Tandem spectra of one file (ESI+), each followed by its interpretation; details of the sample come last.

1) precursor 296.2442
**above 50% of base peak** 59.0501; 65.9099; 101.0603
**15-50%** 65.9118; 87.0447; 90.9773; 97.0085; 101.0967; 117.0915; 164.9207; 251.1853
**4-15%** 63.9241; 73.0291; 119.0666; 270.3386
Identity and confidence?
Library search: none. No confident formula. Fragments with one fitting formula: 87.0447 C4H7O2+, 73.0291 C3H5O2+. The spectrum may be mixed. Observed at 33.4 min. Collision energy 27.5.

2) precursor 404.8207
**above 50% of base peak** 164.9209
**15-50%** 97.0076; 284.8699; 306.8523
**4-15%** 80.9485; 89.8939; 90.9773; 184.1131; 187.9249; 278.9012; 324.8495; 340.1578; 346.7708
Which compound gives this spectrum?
Likely inorganic or metal-containing ion. Estimated probability 0.80. Observed at 33.4 min. Collision energy 27.5.

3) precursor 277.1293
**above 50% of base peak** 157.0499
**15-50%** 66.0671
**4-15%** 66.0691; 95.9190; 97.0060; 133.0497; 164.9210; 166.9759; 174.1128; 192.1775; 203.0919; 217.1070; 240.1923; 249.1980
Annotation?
[M+H]+ of C12H20O7; best candidate, uncertain: Triethyl citrate, CCOC(=O)CC(O)(CC(=O)OCC)C(=O)OCC. Estimated probability 0.51. Observed at 33.4 min. Collision energy 27.5.
Possible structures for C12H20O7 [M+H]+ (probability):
Triethyl citrate, CCOC(=O)CC(O)(CC(=O)OCC)C(=O)OCC (0.51)
not listed (0.49)
Peaks:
133.0497 = C5H9O4+
157.0499 = C7H9O4+
203.0919 = C9H15O5+ loss of C3H6O2
217.1070 = C10H17O5+ loss of C2H4O2

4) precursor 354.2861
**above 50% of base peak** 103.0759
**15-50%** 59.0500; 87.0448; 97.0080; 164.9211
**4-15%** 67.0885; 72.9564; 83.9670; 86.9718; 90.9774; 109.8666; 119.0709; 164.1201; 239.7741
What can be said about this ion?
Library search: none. No confident formula. Fragments with one fitting formula: 119.0709 C5H11O3+, 103.0759 C5H11O2+, 87.0448 C4H7O2+. Observed at 33.4 min. Collision energy 27.5.

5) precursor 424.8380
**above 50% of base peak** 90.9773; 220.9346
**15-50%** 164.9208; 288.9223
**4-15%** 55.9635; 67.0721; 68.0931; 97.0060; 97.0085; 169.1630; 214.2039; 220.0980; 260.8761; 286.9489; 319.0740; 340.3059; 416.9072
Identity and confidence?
Likely inorganic or metal-containing ion. Estimated probability 0.80. The spectrum may be mixed. Observed at 33.4 min. Collision energy 27.5.

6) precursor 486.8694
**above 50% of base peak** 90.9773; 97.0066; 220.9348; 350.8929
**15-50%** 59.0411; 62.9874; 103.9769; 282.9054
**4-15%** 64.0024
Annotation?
Likely inorganic or metal-containing ion. Estimated probability 0.80. Observed at 33.4 min. Collision energy 27.5.

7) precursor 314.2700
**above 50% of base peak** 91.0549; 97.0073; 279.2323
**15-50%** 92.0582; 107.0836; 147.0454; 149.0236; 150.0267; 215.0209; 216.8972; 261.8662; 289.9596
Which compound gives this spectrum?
Tentative composition C18H36NO3+. Some main peaks are unassigned, so the spectrum may be mixed. The spectrum may be mixed. Observed at 33.4 min. Collision energy 27.5.

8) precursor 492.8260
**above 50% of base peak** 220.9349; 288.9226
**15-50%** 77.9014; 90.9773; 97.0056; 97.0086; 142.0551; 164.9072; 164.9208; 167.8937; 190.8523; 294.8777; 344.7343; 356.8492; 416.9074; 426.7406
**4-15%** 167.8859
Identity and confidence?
Likely inorganic or metal-containing ion. Estimated probability 0.80. The spectrum may be mixed. Observed at 33.4 min. Collision energy 27.5.

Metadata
Sample origin: Homo sapiens
Acquired on: Thermo Q Exactive Orbitrap
Extract: hexane phase
Method: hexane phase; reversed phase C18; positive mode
Material: Adipocyte spheroids
Strain: TERT-hWA
Time: day 6
Treatment: adipogenic differentiation cocktail
Project: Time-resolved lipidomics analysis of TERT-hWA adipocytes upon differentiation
